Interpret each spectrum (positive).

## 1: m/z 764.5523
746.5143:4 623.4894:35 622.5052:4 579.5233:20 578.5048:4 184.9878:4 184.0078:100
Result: Tentative composition C44H79NO7P+. RT 49.2 min.

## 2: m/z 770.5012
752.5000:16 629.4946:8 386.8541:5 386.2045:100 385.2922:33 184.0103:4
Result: Tentative composition C45H73NO7P+. This scan alone may not settle the call. RT 49.1 min.

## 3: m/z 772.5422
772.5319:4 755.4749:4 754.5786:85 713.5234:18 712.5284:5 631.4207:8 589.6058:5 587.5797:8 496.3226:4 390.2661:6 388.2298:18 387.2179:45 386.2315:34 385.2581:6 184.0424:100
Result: Tentatively the lipid PS 36:1 (C42H80NO10P, [M+H-H2O]+). RT 49.1 min.
Fragment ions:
  385.2581: C21H37O6+
  386.2315: C23H32NO4+
  387.2179: C26H29NO2+•

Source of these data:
Sample origin: Mus musculus
Study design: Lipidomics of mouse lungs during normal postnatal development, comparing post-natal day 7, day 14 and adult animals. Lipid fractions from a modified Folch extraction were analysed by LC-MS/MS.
Strain: C57BL/6J
Method: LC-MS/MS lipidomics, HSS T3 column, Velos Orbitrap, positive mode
Material: lung
Study: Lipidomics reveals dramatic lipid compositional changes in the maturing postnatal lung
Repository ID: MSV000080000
